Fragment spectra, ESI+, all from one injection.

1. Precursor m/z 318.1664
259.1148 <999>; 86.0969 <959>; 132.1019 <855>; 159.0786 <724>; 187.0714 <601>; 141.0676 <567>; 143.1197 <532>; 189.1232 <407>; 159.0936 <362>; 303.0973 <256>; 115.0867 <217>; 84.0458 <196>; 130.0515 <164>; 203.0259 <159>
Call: Ion C13H24N3O6+, likely [M+H]+ of C13H23N3O6; structure open. Eluted at 58 s.
Assigned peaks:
  189.1232: C8H17N2O3+
  187.0714: C7H11N2O4+
  159.0786: C9H9N3+•
  132.1019: C6H14NO2+
  115.0867: C5H11N2O+
  86.0969: C5H12N+

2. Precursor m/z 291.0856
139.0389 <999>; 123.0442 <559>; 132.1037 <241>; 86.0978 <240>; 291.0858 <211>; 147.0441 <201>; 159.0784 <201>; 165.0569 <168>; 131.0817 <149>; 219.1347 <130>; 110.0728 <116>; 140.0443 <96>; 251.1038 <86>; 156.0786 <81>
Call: Small ions: 139.0389 C7H7O3+, 131.0817 C5H11N2O2+, 123.0442 C7H7O2+. Eluted at 58 s.

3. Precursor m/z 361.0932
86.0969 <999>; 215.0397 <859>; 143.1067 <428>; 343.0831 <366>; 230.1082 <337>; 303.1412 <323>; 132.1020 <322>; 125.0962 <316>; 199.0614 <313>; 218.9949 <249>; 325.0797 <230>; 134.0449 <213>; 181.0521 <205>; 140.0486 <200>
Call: Precursor loses H2O to 343.0831. Small ions: 143.1067 C8H15O2+, 132.1020 C6H14NO2+, 125.0962 C8H13O+, 86.0969 C5H12N+. Often a marker: 86.0969 (leucine or isoleucine immonium); isomers are possible. Eluted at 58 s.

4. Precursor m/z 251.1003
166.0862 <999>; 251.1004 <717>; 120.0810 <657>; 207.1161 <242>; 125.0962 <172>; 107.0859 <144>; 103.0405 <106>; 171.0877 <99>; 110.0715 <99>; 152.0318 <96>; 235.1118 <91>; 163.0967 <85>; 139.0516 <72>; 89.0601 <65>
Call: Ion C10H16N2NaO4+, likely [M+Na]+ of C10H16N2O4; structure open. A better scan would help confirm this. Eluted at 59 s.
Structure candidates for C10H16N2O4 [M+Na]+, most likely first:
  0.23 3-(3,6-dioxo-5-propan-2-ylpiperazin-2-yl)propanoic acid, CC(C)C1NC(=O)C(CCC(=O)O)NC1=O
  0.77 not listed
Assigned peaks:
  251.1004: C10H16N2NaO4+ precursor
  166.0862: C9H12NO2+
  163.0967: C7H15O4+
  152.0318: C5H7NNaO3+
  125.0962: C8H13O+
  120.0810: C8H10N+
  107.0859: C8H11+
  89.0601: C4H9O2+

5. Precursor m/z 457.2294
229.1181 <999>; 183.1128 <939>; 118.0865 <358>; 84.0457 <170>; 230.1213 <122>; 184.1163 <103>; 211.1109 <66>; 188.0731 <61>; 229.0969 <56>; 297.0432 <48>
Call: Ion formula probably C20H33N4O8+. Class: Carboxylic acids and derivatives. Eluted at 60 s.
Assigned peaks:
  229.1181: C10H17N2O4+
  229.0969: C13H13N2O2+
  211.1109: C15H15O+
  183.1128: C9H15N2O2+
  118.0865: C5H12NO2+

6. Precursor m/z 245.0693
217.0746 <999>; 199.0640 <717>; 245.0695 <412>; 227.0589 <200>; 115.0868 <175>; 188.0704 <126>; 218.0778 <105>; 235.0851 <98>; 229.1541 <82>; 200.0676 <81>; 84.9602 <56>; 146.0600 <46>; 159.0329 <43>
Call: Reads as metal adduct ion. Eluted at 60 s.

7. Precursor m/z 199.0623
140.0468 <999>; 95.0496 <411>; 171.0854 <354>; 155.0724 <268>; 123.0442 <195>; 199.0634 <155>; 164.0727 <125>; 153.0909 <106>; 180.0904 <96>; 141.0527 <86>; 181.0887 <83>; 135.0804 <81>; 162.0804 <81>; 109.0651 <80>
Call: Precursor loses CO2 to 155.0724. Small ions: 135.0804 C9H11O+, 123.0442 C7H7O2+, 109.0651 C7H9O+, 95.0496 C6H7O+. Eluted at 60 s.

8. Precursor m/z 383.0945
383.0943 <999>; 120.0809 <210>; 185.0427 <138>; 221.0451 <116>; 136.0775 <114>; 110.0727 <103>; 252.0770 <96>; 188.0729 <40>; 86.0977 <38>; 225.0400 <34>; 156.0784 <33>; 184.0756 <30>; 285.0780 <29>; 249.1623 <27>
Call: Small ions: 120.0809 C8H10N+. Often a marker: 120.0809 (phenylalanine immonium); isomers are possible. Eluted at 61 s.

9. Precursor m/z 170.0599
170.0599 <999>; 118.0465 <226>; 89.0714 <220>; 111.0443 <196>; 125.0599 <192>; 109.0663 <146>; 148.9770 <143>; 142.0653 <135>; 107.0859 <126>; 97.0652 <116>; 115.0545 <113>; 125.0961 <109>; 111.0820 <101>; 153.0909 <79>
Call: The ion is C11H8NO+. This ion alone may not settle the call. Some main peaks are unassigned, so the spectrum may be mixed. Eluted at 61 s.

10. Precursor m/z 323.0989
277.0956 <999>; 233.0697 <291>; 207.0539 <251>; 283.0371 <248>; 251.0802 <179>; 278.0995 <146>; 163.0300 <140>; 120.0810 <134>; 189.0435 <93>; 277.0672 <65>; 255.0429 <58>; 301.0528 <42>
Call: Reads as metal adduct ion. Eluted at 63 s.

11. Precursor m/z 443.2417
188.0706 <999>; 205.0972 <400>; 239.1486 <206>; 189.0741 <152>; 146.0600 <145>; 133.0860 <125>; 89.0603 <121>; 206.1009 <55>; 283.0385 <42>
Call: Small ions: 133.0860 C6H13O3+, 89.0603 C4H9O2+. Eluted at 63 s.

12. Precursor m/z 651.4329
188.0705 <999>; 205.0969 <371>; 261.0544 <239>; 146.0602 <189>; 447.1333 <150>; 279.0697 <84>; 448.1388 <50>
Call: Ion formula probably C39H59N2O6+. Eluted at 64 s.
Assigned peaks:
  261.0544: C17H9O3+
  205.0969: C11H13N2O2+
  188.0705: C11H10NO2+
  146.0602: C9H8NO+

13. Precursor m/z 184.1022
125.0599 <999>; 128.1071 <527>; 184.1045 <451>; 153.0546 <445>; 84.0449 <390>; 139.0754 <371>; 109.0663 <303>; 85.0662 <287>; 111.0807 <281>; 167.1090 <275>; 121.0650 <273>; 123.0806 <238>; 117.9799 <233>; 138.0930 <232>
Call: Ion formula probably C6H11N6O+. What was isolated is the M+1 isotope of that ion. Eluted at 64 s.

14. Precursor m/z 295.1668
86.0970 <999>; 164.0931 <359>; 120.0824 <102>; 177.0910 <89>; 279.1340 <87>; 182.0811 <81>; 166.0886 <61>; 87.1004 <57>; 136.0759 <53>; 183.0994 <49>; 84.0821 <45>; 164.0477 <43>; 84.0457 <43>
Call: Small ions: 164.0931 C7H10N5+, 136.0759 C8H10NO+, 86.0970 C5H12N+. Often a marker: 86.0970 (leucine or isoleucine immonium); isomers are possible. Eluted at 65 s.

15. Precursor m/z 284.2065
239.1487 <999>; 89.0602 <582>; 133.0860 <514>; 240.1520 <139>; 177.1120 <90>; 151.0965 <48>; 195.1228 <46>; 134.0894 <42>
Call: Tentatively 3,6,9,12,15-Pentaoxaheptadecan-1-ol, CCOCCOCCOCCOCCOCCO (C12H26O6, [M+NH4]+). Class: Organooxygen compounds. Eluted at 66 s.
Structure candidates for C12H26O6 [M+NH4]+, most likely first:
  0.55 3,6,9,12,15-Pentaoxaheptadecan-1-ol, CCOCCOCCOCCOCCOCCO
  0.45 not listed
Assigned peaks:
  239.1487: C10H23O6+
  195.1228: C8H19O5+
  151.0965: C6H15O4+
  133.0860: C6H13O3+
  89.0602: C4H9O2+

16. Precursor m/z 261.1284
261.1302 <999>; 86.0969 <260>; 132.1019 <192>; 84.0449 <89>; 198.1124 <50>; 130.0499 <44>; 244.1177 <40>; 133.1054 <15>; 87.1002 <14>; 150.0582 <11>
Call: Small ions: 132.1019 C6H14NO2+, 130.0499 C5H8NO3+, 86.0969 C5H12N+, 84.0449 C4H6NO+. Often a marker: 86.0969 (leucine or isoleucine immonium), 84.0449 (glutamate or glutamine fragment); isomers are possible. Eluted at 67 s.

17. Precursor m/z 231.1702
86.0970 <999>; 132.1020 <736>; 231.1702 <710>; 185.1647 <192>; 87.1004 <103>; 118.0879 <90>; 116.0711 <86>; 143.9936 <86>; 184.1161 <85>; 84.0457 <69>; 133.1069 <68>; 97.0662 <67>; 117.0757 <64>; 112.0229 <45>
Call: Ion C11H23N2O3+, likely [M+H]+ of C11H22N2O3; structure open. Class: Carboxylic acids and derivatives. A better scan would help confirm this. Eluted at 67 s.
Structure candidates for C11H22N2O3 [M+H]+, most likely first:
  0.07 Valylleucine, CC(C)CC(NC(=O)C(N)C(C)C)C(=O)O
  0.06 ValylIsoleucine, CCC(C)C(NC(=O)C(N)C(C)C)C(=O)O
  0.05 Leucylvaline, CC(C)CC(N)C(=O)NC(C(=O)O)C(C)C
  0.03 CCCCNCC(=O)NC(C(=O)O)C(C)C
  0.03 2-(5-aminopentanoylamino)-4-methylpentanoic acid, CC(C)CC(NC(=O)CCCCN)C(=O)O
  0.76 not listed
Assigned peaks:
  231.1702: C11H23N2O3+ precursor
  185.1647: C10H21N2O+
  132.1020: C6H14NO2+
  116.0711: C5H10NO2+
  86.0970: C5H12N+

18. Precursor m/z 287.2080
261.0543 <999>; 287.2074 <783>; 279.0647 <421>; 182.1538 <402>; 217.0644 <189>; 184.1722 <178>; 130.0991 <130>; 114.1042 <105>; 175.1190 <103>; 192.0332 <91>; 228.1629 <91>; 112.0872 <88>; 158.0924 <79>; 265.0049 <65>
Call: Small ions: 158.0924 C6H12N3O2+, 112.0872 C5H10N3+. Eluted at 68 s.

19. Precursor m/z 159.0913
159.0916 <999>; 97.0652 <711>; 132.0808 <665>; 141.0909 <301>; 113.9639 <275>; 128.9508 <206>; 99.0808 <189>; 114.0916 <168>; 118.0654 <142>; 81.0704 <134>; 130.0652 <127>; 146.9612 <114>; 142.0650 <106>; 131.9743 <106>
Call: Ion formula probably C10H11N2+. A better scan would help confirm this. Eluted at 68 s.

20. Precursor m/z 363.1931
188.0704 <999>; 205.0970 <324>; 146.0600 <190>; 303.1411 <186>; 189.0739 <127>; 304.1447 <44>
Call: Ion formula probably C19H27N2O5+. Eluted at 69 s.
Assigned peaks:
  205.0970: C11H13N2O2+
  188.0704: C11H10NO2+
  146.0600: C9H8NO+

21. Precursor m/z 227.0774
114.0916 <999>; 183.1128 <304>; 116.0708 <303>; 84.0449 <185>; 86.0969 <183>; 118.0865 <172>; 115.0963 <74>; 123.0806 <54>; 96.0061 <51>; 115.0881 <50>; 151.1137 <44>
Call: Small ions: 123.0806 C8H11O+, 118.0865 C5H12NO2+, 116.0708 C5H10NO2+, 84.0449 C4H6NO+. Often a marker: 84.0449 (glutamate or glutamine fragment); isomers are possible. Eluted at 70 s.

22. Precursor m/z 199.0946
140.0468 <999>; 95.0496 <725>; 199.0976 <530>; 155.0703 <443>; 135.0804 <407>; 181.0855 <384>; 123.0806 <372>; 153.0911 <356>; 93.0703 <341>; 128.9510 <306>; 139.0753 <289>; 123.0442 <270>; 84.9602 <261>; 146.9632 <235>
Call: Small ions: 155.0703 C8H11O3+, 135.0804 C9H11O+, 123.0442 C7H7O2+. Eluted at 70 s.

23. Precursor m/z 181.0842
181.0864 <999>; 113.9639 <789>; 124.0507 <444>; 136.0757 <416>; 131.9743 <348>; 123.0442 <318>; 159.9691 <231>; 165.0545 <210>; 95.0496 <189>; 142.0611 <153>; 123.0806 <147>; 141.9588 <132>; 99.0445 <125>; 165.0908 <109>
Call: Ion C10H13O3+, likely [M+H]+ of C10H12O3; structure open. Eluted at 71 s.

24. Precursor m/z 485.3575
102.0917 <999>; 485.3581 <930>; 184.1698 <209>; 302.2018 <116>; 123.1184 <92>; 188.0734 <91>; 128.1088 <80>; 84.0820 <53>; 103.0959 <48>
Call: Tentatively CC1(C)CC(OC(=O)CCC(=O)OC2CC(C)(C)N(CCO)C(C)(C)C2)CC(C)(C)N1CCO or a related isomer (C26H48N2O6, [M+H]+). A better scan would help confirm this. Eluted at 71 s.
Structure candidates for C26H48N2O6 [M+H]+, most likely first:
  0.32 CC1(C)CC(OC(=O)CCC(=O)OC2CC(C)(C)N(CCO)C(C)(C)C2)CC(C)(C)N1CCO
  0.03 CCON1C(C)(C)CC(OC(=O)CCC(=O)OC2CC(C)(C)N(OCC)C(C)(C)C2)CC1(C)C
  0.03 CC1(C)CC(O)CC(C)(C)N1CCOC(=O)CCC(=O)OC1CC(C)(C)N(CCO)C(C)(C)C1 (in silico)
  0.62 not listed
Assigned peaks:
  485.3581: C26H49N2O6+ precursor
  184.1698: C11H22NO+
  102.0917: C5H12NO+

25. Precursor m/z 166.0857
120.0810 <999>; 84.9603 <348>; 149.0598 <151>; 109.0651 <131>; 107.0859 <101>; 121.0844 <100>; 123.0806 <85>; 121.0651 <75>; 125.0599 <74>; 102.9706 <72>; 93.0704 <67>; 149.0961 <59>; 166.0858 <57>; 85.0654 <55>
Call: Ion C9H12NO2+, likely [M+H]+ of C9H11NO2; structure open. Eluted at 71 s.
Assigned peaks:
  166.0858: C9H12NO2+ precursor
  149.0598: C9H9O2+
  125.0599: C7H9O2+
  123.0806: C8H11O+
  121.0651: C8H9O+
  120.0810: C8H10N+
  109.0651: C7H9O+
  107.0859: C8H11+
  93.0704: C7H9+
  85.0654: C5H9O+

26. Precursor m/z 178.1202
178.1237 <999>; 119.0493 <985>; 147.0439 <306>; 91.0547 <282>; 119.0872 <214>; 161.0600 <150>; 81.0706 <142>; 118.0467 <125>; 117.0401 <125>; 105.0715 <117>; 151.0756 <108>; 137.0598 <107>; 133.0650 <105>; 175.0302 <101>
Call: Small ions: 81.0706 C6H9+. Eluted at 71 s.

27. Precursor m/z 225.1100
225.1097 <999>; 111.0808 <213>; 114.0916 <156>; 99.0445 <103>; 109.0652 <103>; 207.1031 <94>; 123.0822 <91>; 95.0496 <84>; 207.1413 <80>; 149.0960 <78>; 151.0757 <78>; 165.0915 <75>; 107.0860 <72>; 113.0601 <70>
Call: Small ions: 151.0757 C9H11O2+, 114.0916 C6H12NO+, 113.0601 C6H9O2+, 111.0808 C7H11O+, 99.0445 C5H7O2+. Eluted at 72 s.

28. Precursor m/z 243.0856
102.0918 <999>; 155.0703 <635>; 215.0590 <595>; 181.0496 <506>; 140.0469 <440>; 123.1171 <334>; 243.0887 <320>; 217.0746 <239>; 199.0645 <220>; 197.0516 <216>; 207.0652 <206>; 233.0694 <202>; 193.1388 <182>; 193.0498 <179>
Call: Precursor loses 2 H2O to 207.0652. Small ions: 155.0703 C8H11O3+. Eluted at 72 s.

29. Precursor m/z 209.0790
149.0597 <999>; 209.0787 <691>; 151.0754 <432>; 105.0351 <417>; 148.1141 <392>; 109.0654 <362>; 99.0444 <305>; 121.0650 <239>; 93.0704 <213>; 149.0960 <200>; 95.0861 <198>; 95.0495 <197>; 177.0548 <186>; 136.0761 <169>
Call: Small ions: 149.0960 C10H13O+, 136.0761 C8H10NO+, 109.0654 C7H9O+, 99.0444 C5H7O2+, 95.0861 C7H11+, 95.0495 C6H7O+, 93.0704 C7H9+. Often a marker: 136.0761 (tyrosine immonium); isomers are possible. Eluted at 74 s.

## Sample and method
Listed for the study as a whole: Homo sapiens, environmental samples
Instrument: Orbitrap (Q-Exactive)
Study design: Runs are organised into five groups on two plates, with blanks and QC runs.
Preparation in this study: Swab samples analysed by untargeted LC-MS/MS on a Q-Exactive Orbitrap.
Material: swab
